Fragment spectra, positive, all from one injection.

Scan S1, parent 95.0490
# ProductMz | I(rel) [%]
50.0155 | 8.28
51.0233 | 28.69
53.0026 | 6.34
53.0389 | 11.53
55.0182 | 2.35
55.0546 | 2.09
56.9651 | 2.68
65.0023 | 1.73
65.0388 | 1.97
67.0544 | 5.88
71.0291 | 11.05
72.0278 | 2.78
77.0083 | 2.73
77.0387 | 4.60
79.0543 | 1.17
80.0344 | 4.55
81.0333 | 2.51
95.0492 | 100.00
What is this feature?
[M+H]+ of C6H6O, probably Phenol, Oc1ccccc1. Class: Phenols. Confidence 0.75. Elutes at 59 s.
Fragment ions: 95.0492 C6H7O+ precursor | 81.0333 C5H5O+ (loss of CH2) | 77.0387 C6H5+ phenyl | 67.0544 C5H7+ (loss of CO) | 65.0388 C5H5+ (loss of CH2O) | 65.0023 C4HO+ (loss of C2H6) | 55.0182 C3H3O+ (loss of C3H4) | 53.0389 C4H5+ (loss of C2H2O) | 53.0026 C3HO+ (loss of C3H6) | 51.0233 C4H3+ (loss of C2H4O) | 50.0155 C4H2+•
Candidates for C6H6O [M+H]+, with the chance of each: 75% Phenol, Oc1ccccc1 | 25% something else

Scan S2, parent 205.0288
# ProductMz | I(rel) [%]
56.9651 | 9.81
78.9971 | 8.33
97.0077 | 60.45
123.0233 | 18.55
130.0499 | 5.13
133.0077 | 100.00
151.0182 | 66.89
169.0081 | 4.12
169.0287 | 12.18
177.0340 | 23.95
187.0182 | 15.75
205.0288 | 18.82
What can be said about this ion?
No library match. Formula: undetermined. Precursor loses H2O to 187.0182, CO to 177.0340. Low-mass fragments fit 130.0499 C5H8NO3+. Elutes at 92 s.

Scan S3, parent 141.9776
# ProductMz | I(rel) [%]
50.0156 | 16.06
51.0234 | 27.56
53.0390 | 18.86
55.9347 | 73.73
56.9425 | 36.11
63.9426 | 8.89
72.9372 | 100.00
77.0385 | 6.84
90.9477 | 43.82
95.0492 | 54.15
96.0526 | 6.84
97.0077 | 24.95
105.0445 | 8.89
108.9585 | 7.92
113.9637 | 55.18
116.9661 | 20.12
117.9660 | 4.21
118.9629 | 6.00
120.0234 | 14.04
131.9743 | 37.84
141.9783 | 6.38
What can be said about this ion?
Reads as inorganic or metal-containing ion. Confidence 0.80. Elutes at 41 s.

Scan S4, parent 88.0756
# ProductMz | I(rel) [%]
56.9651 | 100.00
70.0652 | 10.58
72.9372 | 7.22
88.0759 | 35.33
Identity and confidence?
Ion C4H10NO+, likely [M+H]+ of C4H9NO; structure open. Some main peaks are unassigned, so the spectrum may be mixed. Elutes at 61 s.

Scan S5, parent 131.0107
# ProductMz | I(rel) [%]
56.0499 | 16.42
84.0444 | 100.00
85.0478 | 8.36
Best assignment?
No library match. Formula: undetermined. Elutes at 100 s.

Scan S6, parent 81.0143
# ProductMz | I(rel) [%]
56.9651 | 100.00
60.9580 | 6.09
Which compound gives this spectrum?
Reads as inorganic or metal-containing ion. Confidence 0.80. Elutes at 43 s.

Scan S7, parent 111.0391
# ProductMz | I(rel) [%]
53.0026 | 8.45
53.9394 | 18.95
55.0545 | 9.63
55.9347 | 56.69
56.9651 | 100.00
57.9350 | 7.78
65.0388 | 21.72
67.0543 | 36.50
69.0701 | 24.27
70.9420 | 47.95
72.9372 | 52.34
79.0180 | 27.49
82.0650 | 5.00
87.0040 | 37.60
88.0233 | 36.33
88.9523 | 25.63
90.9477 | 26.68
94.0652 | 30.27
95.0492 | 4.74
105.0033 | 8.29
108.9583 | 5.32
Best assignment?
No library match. Formula: undetermined. Elutes at 136 s.

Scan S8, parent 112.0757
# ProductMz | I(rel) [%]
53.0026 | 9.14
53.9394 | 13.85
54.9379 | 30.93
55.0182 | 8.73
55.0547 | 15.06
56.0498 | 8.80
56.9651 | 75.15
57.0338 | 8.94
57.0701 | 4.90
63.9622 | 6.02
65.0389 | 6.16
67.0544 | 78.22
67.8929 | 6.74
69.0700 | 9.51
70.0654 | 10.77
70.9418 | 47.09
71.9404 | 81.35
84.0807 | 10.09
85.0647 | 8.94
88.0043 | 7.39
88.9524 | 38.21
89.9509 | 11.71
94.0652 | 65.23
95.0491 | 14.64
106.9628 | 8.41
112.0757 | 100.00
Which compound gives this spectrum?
Ion formula C6H10NO+; adduct and structure open. Some main peaks are unassigned, so the spectrum may be mixed. Elutes at 127 s.

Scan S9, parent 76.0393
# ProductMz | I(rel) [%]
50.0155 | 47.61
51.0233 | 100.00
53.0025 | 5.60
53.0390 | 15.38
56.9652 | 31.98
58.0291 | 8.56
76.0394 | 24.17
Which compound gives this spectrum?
Ion formula C2H6NO2+; adduct and structure open. Some main peaks are unassigned, so the spectrum may be mixed. Elutes at 54 s.

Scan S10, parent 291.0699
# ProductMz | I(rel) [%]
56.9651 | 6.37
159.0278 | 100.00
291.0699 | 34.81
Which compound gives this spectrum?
Best ion formula, uncertain: C10H12N4NaO5+. Confidence 0.55. Elutes at 140 s.
Fragment ions: 291.0699 C10H12N4NaO5+ precursor | 159.0278 C5H4N4NaO+ (loss of C5H8O4)
Candidates for C10H12N4O5 [M+Na]+, with the chance of each: 38% Inosine, O=c1nc[nH]c2c1ncn2C1OC(CO)C(O)C1O | 62% something else

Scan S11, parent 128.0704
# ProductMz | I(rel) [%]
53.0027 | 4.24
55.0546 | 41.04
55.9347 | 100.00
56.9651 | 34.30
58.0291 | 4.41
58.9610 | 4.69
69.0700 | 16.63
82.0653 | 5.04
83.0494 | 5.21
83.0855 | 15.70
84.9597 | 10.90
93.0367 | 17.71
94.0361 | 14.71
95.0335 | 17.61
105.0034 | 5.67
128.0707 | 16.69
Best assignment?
Best ion formula, uncertain: C6H10NO2+. The call may need more than this one scan. Some main peaks are unassigned, so the spectrum may be mixed. Elutes at 53 s.

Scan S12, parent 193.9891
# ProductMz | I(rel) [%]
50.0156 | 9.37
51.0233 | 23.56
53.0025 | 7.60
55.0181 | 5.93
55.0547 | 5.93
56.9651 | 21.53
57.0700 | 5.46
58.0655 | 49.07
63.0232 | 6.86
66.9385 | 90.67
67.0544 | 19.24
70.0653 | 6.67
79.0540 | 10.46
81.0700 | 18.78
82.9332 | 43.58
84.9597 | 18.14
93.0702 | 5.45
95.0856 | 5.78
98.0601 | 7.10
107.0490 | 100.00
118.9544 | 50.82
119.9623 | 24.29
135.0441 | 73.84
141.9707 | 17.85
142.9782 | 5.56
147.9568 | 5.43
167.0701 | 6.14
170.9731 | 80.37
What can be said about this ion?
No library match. Formula: undetermined. Low-mass fragments fit 63.0232 C5H3+, 51.0233 C4H3+. Elutes at 62 s.

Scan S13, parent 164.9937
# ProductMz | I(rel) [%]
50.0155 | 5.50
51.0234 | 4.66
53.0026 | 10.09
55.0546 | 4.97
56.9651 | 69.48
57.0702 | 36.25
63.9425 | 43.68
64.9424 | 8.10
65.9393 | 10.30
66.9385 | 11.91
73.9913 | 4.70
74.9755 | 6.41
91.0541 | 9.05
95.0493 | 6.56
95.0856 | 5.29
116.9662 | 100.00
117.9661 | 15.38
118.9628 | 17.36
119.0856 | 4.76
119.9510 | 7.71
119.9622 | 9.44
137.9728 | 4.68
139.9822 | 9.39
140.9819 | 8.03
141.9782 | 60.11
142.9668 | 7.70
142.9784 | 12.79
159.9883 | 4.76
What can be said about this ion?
Reads as inorganic or metal-containing ion. Confidence 0.80. Elutes at 62 s.

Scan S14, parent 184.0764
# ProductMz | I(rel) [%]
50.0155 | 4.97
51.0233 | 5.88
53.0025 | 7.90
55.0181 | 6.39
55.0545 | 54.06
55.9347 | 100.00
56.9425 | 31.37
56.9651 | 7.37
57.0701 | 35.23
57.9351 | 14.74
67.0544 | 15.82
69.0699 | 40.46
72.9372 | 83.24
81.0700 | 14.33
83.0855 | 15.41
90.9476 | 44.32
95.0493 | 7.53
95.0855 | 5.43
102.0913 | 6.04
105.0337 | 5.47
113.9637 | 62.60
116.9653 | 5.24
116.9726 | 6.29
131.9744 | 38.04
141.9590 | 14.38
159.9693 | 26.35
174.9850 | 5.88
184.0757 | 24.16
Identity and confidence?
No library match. Formula: undetermined. Low-mass fragments fit 51.0233 C4H3+. Elutes at 114 s.

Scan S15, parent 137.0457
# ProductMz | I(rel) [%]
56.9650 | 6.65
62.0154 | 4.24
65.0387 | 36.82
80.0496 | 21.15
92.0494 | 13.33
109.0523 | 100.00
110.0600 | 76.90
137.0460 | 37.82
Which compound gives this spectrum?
Ion C5H5N4O+, likely [M+H]+ of C5H4N4O; structure open. Elutes at 140 s.

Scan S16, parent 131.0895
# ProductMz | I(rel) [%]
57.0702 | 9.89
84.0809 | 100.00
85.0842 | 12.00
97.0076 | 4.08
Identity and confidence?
Ion C6H12NO2+, likely [M+H]+ of C6H11NO2; structure open. Class: Carboxylic acids and derivatives. The selected precursor is its M+1 isotope peak. Confidence 0.90. Elutes at 89 s.

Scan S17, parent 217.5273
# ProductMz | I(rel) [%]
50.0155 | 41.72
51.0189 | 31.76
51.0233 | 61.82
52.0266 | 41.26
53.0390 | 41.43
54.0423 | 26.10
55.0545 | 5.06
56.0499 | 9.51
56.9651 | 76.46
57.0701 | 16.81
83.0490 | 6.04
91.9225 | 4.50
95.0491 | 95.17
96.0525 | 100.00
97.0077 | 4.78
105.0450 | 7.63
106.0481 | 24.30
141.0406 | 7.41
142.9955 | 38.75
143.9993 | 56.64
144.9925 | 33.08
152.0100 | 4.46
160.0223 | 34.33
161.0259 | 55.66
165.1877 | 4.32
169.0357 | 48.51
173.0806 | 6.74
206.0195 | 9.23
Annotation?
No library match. Formula: undetermined. Elutes at 101 s.

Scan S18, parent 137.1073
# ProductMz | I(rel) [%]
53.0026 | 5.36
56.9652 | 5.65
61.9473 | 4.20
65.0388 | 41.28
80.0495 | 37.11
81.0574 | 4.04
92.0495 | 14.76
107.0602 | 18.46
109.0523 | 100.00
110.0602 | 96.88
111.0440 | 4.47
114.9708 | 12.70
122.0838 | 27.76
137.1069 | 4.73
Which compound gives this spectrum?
Ion C8H13N2+, likely [M+H]+ of C8H12N2; structure open. Some main peaks are unassigned, so the spectrum may be mixed. Elutes at 45 s.

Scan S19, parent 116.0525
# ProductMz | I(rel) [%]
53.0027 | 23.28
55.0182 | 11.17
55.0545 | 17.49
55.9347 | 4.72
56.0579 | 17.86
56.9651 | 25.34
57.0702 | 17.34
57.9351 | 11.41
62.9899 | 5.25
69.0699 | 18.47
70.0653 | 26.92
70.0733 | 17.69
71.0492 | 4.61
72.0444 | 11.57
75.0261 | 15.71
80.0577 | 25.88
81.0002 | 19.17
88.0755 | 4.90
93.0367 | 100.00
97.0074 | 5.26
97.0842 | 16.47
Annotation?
Probably not a sample metabolite as such: aluminium adduct ion, AlC3H9N2O+. A better scan would help confirm this. Confidence 0.62. Elutes at 142 s.

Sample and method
Organism: Homo sapiens
Acquired on: Q Exactive
Study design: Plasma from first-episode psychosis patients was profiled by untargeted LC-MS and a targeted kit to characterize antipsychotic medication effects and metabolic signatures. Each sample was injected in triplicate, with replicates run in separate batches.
Material: plasma
Clinical group: first episode psychosis
Method: 10 uL injection
Title: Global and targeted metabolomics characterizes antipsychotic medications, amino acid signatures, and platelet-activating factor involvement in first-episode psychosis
